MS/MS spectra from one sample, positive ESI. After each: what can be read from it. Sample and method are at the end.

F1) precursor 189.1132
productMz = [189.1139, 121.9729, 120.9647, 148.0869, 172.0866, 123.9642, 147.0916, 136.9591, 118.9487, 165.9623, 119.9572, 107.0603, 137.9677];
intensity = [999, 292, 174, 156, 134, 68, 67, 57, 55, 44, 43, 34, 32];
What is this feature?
Likely inorganic or metal-containing ion. (p = 0.80). RT 9.4 min.

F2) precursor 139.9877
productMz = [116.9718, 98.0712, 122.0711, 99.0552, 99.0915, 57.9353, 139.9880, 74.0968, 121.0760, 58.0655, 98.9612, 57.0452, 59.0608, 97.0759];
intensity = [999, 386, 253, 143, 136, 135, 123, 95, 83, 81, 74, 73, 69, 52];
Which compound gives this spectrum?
Probably not a sample metabolite as such: nickel adduct ion, NiC4H6N2+. (p = 0.60). RT 9.4 min.

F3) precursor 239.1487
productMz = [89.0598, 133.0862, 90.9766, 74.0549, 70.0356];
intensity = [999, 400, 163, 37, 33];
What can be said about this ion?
[M+H]+ of C10H22O6; best candidate, uncertain: pentaethylene glycol, OCCOCCOCCOCCOCCO. (p = 0.67). RT 9.3 min.
Peak assignments: m/z 133.0862 C6H13O3+ (loss of C4H10O3); m/z 89.0598 C4H9O2+ (loss of C6H14O4)
Candidates for C10H22O6 [M+H]+, with the chance of each: pentaethylene glycol, OCCOCCOCCOCCOCCO 0.67; COCC(O)COCCOCCOCCO 0.03; something else 0.30

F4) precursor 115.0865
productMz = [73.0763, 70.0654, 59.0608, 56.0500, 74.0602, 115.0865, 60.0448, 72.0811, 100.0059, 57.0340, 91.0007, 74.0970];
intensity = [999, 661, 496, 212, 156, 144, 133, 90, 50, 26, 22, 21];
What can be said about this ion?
C5H11N2O+; most likely C5H10N2O as [M+H]+. No structure assigned. (p = 0.88). RT 9.3 min.
Peak assignments: m/z 115.0865 C5H11N2O+ precursor; m/z 74.0602 C3H8NO+ (loss of C2H3N); m/z 73.0763 C3H9N2+ (loss of C2H2O); m/z 72.0811 C4H10N+ (loss of HNCO); m/z 70.0654 C4H8N+ (loss of CH3NO); m/z 60.0448 C2H6NO+ (loss of C3H5N); m/z 59.0608 C2H7N2+ (loss of C3H4O); m/z 56.0500 C3H6N+ (loss of C2H5NO)
Candidates for C5H10N2O [M+H]+, with the chance of each: N-(1-aminopropylidene)acetamide, CCC(N)=NC(C)=O 0.08; N-ethanimidoyl-N-methylacetamide, CC(=N)N(C)C(C)=O 0.05; something else 0.87

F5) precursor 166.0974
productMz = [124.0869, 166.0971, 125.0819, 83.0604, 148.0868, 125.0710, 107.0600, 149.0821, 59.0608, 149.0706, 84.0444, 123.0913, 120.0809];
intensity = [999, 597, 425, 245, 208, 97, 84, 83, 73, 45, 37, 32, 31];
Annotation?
C8H12N3O+; most likely C8H11N3O as [M+H]+. No structure assigned. (p = 0.88). RT 9.4 min.
Peak assignments: m/z 166.0971 C8H12N3O+ precursor; m/z 149.0706 C8H9N2O+ (loss of NH3); m/z 148.0868 C8H10N3+ (loss of H2O); m/z 125.0710 C6H9N2O+ (loss of C2H3N); m/z 124.0869 C6H10N3+ (loss of C2H2O); m/z 107.0600 C6H7N2+ (loss of C2H5NO); m/z 83.0604 C4H7N2+ (loss of C4H5NO); m/z 59.0608 C2H7N2+ (loss of C6H5NO)
Candidates for C8H11N3O [M+H]+, with the chance of each: N-(2,5-dimethylpyrimidin-4-yl)acetamide, CC(=O)Nc1nc(C)ncc1C (in silico) 0.09; CC(=O)Nc1cnc(C)nc1C (in silico) 0.04; CC(=O)Nc1nc(C)cnc1C (in silico) 0.04; something else 0.83

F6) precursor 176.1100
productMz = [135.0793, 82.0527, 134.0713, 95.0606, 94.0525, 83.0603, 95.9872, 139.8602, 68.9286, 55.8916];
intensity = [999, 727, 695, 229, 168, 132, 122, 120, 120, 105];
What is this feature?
Not annotated. RT 9.5 min.

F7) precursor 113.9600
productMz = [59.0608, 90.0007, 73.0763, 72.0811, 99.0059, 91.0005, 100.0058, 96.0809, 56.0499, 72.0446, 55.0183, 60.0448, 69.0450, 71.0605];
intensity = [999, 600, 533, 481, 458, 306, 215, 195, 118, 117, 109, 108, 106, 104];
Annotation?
Unassigned. RT 9.3 min.

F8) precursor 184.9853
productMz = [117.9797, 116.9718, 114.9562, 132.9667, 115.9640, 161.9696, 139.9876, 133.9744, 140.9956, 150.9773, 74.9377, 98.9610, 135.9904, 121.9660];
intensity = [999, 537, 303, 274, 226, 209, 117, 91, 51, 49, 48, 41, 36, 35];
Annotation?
Likely inorganic or metal-containing ion. (p = 0.80). RT 9.5 min.

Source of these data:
Sample origin: Homo sapiens
Mass spectrometer: Q Exactive
Preparation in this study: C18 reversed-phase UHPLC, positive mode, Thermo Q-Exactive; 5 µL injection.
Sample metadata: time: 19:00; method: C18 reversed-phase, positive mode, Q Exactive
Title: SEED - - part 1 Jan 2018
Keywords: SEED, Human
Accession: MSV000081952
